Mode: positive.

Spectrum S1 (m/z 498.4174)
strong (>30%): 463.380 [C29H51O4+ loss of H2O + NH3]
medium (5-30%): 337.276 201.147 498.419 [C29H56NO5+ (precursor)] 481.393
Interpretation: Tentative composition C29H56NO5+. This ion alone may not settle the call. (p = 0.52). Elutes at 5.1 min.

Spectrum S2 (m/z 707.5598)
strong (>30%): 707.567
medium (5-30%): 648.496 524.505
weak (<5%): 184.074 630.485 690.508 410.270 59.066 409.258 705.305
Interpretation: Tentative formulas, best first: C41H75N2O7+ (score 0.22, explains 71%). Elutes at 5.3 min.

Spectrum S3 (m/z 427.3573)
strong (>30%): 427.358 [C29H47O2+ (precursor)] 165.091 [C10H13O2+]
medium (5-30%): 185.117 177.091 [C11H13O2+] 203.106
weak (<5%): 205.120 345.282 409.354 205.136 191.108 [C12H15O2+]
Interpretation: Ion C29H47O2+, likely [M+H]+ of C29H46O2; structure open. (p = 0.85). Elutes at 5.6 min.
Possible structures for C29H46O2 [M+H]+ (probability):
  CC(C)=CCCC(C)=CCCC(C)CCCC1(C)CCc2c(C)c(O)c(C)c(C)c2O1, p=0.37
  Cc1c(C)c2c(c(C)c1O)CCC(C)(CCCC(C)CC=CC(C)C=CCC(C)C)O2, p=0.14
  C=CC(C(C)CCC=C(C)CCCC(C)C)C1(C)CCc2c(C)c(O)c(C)c(C)c2O1, p=0.10
  something else, p=0.39

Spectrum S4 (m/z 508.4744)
strong (>30%): 262.253 [C18H32N+] 490.462 [C32H60NO2+ loss of H2O]
medium (5-30%): 455.459 280.257 490.483 314.151 250.255 [C17H32N+]
weak (<5%): 195.035
Interpretation: Tentatively the lipid Cer 32:2;O2 (C32H61NO3, [M+H]+). (p = 0.65). Elutes at 5.6 min.

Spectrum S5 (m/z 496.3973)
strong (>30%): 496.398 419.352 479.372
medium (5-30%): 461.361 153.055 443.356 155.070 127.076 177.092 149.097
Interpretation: Losses from the precursor: NH3 to 479.372, H2O + NH3 to 461.361. Low-mass fragments fit 149.097 C10H13O+, 127.076 C7H11O2+. Elutes at 5.7 min.

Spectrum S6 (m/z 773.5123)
strong (>30%): 773.511 [C45H74O8P+ (precursor)]
medium (5-30%): 623.505 647.501 337.276 [C21H37O3+] 184.073 [C9H12O4+•]
weak (<5%): 625.521 [C41H69O4+ loss of C4H5O4P] 330.274 203.178 503.296 [C29H44O5P+] 148.996
Interpretation: Tentatively CCC=CCC=CCC=CCC=CCC=CCC=CCCC(=O)OC(COC(=O)CCCCCCCC=CCC=CCCCCC)COP(=O)(O)OCC or a related isomer (C45H73O8P, [M+H]+). (p = 0.50). Elutes at 6.0 min.
Possible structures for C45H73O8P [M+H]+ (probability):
  CCC=CCC=CCC=CCC=CCCCCCCC(=O)OCC(COP(=O)(O)OCC)OC(=O)CCCCCCC=CCC=CCC=CCC=CCC, p=0.30
  CCC=CCC=CCC=CCC=CCC=CCC=CCCC(=O)OC(COC(=O)CCCCCCCC=CCC=CCCCCC)COP(=O)(O)OCC, p=0.25
  CCC=CCC=CCC=CCC=CCC=CCCCCCC(=O)OC(COC(=O)CCCCCCCC=CCC=CCC=CCC)COP(=O)(O)OCC, p=0.04
  CCC=CCC=CCC=CCC=CCCCCCCCCC(=O)OC(COC(=O)CCCCC=CCC=CCC=CCC=CCC)COP(=O)(O)OCC, p=0.04
  something else, p=0.37

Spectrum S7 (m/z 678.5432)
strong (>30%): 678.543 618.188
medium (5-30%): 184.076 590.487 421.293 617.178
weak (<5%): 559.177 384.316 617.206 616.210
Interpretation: Tentative composition C37H77NO7P+. Elutes at 6.0 min.

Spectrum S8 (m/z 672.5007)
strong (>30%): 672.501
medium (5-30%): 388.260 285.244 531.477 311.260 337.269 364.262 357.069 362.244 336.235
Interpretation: Composition C37H71NO7P+; not identified further. Elutes at 6.1 min.

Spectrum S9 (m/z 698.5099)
strong (>30%): 698.512 [C39H73NO7P+ (precursor)] 311.259 [C19H35O3+] 557.492 [C37H65O3+ loss of C2H8NO4P]
medium (5-30%): 388.261 [C20H39NO4P+] 337.280 309.238 290.288 434.263
weak (<5%): 362.259 526.498 [C36H64NO+ loss of C3H9O6P]
Interpretation: Tentatively the lipid PE O-34:4 (C39H72NO7P, [M+H]+). (p = 0.50). Elutes at 6.2 min.

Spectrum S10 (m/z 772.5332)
strong (>30%): 772.537
medium (5-30%): 339.290 385.275 388.261 631.509 629.538 184.074
weak (<5%): 336.288 412.261 434.266
Interpretation: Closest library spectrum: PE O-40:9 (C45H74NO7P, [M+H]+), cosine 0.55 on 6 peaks; too weak to name it. Elutes at 6.3 min.

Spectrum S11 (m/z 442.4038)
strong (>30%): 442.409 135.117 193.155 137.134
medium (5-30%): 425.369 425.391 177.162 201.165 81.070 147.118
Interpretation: Low-mass fragments fit 147.118 C11H15+, 137.134 C10H17+, 135.117 C10H15+, 81.070 C6H9+. Elutes at 6.3 min.

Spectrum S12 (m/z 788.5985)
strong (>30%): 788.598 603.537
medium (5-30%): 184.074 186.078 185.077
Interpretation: Tentative composition C47H83NO6P+. This ion alone may not settle the call. Elutes at 6.4 min.

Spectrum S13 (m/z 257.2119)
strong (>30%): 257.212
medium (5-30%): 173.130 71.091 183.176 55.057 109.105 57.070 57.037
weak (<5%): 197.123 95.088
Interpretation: Ion C15H29O3+, likely [M+H]+ of C15H28O3; structure open. Elutes at 6.4 min.

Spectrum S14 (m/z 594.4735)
strong (>30%): 594.475 [C35H64NO6+ (precursor)] 297.206 [C17H29O4+]
medium (5-30%): 407.318 [C25H43O4+ loss of C10H21NO2] 377.265 299.222 [C17H31O4+] 577.468 407.344 379.289 577.446 [C35H61O6+ loss of NH3]
weak (<5%): 175.152
Interpretation: Tentative composition C35H64NO6+. (p = 0.72). Elutes at 6.5 min.

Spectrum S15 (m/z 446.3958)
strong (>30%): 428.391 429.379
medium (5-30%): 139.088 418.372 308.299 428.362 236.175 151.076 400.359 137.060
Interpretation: Low-mass fragments fit 151.076 C9H11O2+. Elutes at 6.6 min.

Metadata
Organism listed for the study: Homo sapiens/Rattus norvegicus
Sample: method: QTOF positive mode
Data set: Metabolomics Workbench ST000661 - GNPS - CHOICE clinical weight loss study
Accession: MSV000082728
